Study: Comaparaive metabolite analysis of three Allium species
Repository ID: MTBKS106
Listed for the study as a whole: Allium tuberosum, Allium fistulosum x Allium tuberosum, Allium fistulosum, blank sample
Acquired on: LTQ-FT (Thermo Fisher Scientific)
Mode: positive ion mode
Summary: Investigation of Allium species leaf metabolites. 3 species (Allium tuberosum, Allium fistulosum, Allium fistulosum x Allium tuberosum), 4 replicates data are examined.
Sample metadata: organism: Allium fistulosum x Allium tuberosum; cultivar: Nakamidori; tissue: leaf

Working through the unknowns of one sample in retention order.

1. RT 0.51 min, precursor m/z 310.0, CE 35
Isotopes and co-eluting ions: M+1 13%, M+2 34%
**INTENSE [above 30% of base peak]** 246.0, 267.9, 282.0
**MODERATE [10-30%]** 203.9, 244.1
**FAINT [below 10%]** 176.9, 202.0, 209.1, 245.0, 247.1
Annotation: Reads as inorganic or metal-containing ion. A better scan would help confirm this. Confidence 0.78.

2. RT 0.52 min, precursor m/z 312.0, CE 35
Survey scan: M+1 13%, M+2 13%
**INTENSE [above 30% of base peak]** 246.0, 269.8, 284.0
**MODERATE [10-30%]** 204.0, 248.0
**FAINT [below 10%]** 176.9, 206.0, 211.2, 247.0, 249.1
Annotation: Reads as inorganic or metal-containing ion. A better scan would help confirm this. Confidence 0.78.

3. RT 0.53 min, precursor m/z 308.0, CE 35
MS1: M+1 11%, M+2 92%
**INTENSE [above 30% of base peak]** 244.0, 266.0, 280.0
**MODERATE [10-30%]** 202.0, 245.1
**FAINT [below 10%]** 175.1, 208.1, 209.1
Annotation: Reads as inorganic or metal-containing ion. A better scan would help confirm this. Confidence 0.78.

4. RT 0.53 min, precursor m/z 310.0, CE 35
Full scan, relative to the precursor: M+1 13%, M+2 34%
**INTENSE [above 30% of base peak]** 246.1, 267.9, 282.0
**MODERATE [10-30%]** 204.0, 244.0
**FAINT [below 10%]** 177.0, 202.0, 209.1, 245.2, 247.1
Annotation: Reads as inorganic or metal-containing ion. A better scan would help confirm this. Confidence 0.78.

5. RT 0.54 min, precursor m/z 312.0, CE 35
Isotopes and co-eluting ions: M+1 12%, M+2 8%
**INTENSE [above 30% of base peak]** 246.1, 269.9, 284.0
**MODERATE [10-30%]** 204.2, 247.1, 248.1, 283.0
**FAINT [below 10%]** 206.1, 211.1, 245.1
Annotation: Reads as inorganic or metal-containing ion. A better scan would help confirm this. Confidence 0.78.

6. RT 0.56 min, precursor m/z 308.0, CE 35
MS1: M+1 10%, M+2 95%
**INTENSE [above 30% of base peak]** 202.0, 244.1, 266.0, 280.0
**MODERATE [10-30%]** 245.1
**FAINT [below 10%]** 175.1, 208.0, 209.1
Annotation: Reads as inorganic or metal-containing ion. Confidence 0.80.

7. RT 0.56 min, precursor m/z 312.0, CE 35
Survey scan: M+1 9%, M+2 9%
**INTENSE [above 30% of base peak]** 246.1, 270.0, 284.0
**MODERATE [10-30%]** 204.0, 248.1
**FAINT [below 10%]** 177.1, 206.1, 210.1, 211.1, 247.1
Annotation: Reads as inorganic or metal-containing ion. A better scan would help confirm this. Confidence 0.78.

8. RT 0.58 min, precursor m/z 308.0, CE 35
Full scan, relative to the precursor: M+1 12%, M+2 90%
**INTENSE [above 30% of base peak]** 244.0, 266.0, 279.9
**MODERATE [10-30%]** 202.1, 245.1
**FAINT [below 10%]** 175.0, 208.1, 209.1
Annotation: Reads as inorganic or metal-containing ion. A better scan would help confirm this. Confidence 0.78.

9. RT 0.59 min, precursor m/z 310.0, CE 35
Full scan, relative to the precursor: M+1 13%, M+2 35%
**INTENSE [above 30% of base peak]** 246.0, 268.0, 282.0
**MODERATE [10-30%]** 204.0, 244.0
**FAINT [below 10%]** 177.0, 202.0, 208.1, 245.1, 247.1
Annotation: Reads as inorganic or metal-containing ion. A better scan would help confirm this. Confidence 0.78.

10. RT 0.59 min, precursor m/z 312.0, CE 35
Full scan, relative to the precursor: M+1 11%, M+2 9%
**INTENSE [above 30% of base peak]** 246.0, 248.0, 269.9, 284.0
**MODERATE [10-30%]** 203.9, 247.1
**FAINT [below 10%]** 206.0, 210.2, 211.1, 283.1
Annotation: Reads as inorganic or metal-containing ion. A better scan would help confirm this. Confidence 0.78.

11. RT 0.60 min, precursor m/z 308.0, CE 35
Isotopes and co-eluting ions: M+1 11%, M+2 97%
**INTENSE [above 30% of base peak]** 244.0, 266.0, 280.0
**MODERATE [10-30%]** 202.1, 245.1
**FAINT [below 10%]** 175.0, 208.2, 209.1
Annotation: Reads as inorganic or metal-containing ion. A better scan would help confirm this. Confidence 0.78.

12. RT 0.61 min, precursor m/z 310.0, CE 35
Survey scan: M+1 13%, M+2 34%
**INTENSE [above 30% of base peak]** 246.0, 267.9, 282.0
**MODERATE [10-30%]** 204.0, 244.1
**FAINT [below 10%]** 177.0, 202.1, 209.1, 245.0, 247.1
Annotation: Reads as inorganic or metal-containing ion. A better scan would help confirm this. Confidence 0.78.

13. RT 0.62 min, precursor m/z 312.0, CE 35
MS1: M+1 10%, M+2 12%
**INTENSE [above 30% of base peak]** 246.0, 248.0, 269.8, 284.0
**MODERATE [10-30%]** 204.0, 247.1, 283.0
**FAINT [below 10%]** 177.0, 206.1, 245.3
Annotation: Reads as inorganic or metal-containing ion. A better scan would help confirm this. Confidence 0.78.

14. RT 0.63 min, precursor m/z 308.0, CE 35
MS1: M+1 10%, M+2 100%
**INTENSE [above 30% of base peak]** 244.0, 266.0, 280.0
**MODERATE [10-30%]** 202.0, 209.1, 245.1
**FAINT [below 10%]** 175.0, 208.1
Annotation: Reads as inorganic or metal-containing ion. A better scan would help confirm this. Confidence 0.78.

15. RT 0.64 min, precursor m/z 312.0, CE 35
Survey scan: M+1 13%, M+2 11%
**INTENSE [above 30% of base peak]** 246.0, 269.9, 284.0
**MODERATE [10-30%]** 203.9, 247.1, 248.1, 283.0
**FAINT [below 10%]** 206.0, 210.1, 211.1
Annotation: Reads as inorganic or metal-containing ion. A better scan would help confirm this. Confidence 0.78.
